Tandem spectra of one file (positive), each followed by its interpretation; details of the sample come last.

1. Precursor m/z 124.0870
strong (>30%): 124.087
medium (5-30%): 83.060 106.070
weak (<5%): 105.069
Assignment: Composition C6H10N3+; not identified further. A better scan would help confirm this. It comes off at 452 s.

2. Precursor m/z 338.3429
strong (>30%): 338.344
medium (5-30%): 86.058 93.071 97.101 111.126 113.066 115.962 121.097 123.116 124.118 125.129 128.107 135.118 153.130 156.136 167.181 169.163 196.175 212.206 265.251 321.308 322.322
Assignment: Fragments with one fitting formula: 128.107 C7H14NO+, 97.101 C7H13+, 93.071 C7H9+. No confident formula. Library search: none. It comes off at 463 s.

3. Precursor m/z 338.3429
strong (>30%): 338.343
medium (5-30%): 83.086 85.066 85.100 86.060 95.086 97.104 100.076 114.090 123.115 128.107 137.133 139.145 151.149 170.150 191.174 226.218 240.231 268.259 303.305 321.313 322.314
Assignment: Likely the lipid FA 22:1 amide (C22H43NO, [M+H]+). It comes off at 464 s.

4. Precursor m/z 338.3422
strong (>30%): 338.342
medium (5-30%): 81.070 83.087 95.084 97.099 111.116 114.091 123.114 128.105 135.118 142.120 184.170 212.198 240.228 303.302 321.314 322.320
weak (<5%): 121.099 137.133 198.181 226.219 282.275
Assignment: C22H44NO+; most likely C22H43NO as [M+H]+. No structure assigned. A better scan would help confirm this. It comes off at 465 s.
Peaks:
- m/z 81.070 C6H9+
- m/z 95.084 C7H11+
- m/z 111.116 C8H15+
- m/z 114.091 C6H12NO+
- m/z 184.170 C11H22NO+
- m/z 303.302 C22H39+ (H2O + NH3 lost)
- m/z 321.314 C22H41O+ (NH3 lost)
- m/z 338.342 precursor

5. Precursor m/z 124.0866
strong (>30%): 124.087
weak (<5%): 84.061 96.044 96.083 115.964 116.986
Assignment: C6H10N3+; most likely C6H9N3 as [M+H]+. No structure assigned. It comes off at 467 s.

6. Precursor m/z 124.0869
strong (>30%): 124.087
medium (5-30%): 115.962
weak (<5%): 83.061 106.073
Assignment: Composition C6H10N3+; not identified further. It comes off at 469 s.

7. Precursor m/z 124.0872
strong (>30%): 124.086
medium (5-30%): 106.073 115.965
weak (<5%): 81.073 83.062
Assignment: Ion formula probably C6H10N3+. It comes off at 470 s.

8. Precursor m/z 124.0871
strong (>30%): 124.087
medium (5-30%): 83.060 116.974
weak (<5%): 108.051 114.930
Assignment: Composition C6H10N3+; not identified further. It comes off at 471 s.

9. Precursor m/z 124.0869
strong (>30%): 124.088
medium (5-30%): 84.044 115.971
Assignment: Composition C6H10N3+; not identified further. A better scan would help confirm this. It comes off at 474 s.

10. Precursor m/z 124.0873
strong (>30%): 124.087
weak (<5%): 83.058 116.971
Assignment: Composition C6H10N3+; not identified further. A better scan would help confirm this. It comes off at 476 s.

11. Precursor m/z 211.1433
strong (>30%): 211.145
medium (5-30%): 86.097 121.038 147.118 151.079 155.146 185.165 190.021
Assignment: Composition C11H19N2O2+; not identified further. A better scan would help confirm this. It comes off at 481 s.

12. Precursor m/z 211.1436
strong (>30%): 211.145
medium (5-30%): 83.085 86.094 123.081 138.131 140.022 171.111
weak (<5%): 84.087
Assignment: C11H19N2O2+; most likely C11H18N2O2 as [M+H]+. No structure assigned. It comes off at 482 s.

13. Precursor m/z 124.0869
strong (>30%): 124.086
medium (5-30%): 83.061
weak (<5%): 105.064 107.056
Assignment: Composition C6H10N3+; not identified further. It comes off at 483 s.

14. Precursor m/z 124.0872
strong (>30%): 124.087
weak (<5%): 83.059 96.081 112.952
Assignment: Composition C6H10N3+; not identified further. It comes off at 487 s.

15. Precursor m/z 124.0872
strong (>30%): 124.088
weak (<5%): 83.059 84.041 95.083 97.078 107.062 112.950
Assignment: Composition C6H10N3+; not identified further. It comes off at 488 s.

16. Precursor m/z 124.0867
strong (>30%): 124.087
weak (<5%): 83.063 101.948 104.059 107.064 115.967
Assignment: Composition C6H10N3+; not identified further. It comes off at 498 s.

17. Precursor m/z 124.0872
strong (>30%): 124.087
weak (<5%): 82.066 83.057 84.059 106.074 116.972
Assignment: Ion formula probably C6H10N3+. It comes off at 500 s.

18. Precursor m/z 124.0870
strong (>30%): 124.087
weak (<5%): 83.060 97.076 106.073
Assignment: Composition C6H10N3+; not identified further. It comes off at 509 s.

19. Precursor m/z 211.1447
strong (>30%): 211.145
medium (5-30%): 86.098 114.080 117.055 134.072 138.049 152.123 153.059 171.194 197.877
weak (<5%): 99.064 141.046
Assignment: Composition C11H19N2O2+; not identified further. A better scan would help confirm this. It comes off at 514 s.

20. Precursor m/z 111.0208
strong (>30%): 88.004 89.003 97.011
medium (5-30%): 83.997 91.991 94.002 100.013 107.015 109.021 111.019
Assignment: Ion formula probably C2H8O3P+. A better scan would help confirm this. Much of the strong signal is not assigned to this ion. It comes off at 531 s.

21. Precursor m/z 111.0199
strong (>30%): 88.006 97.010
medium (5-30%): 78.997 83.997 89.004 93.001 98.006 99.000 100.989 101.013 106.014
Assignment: Ion formula probably C2H8O3P+. A better scan would help confirm this. Much of the strong signal is not assigned to this ion. It comes off at 532 s.

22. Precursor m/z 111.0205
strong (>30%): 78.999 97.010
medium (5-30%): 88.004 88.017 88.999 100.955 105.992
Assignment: Ion formula probably C2H8O3P+. A better scan would help confirm this. Much of the strong signal is not assigned to this ion. It comes off at 533 s.

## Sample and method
Study organism: Homo sapiens
Acquired on: maXis
Preparation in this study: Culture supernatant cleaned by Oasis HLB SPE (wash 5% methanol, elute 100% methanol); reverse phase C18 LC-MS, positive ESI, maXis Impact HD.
Sample: method: C18 reverse phase, positive ESI, maXis Impact HD; material: culture supernatant; strain: Enterococcus faecium ERV99; setting: anaerobic; medium: reinforced clostridial medium; extract: SPE, 100% methanol elution
Data set: HMP cultures full set
Keywords: bacteria, cultures, gut
Accession: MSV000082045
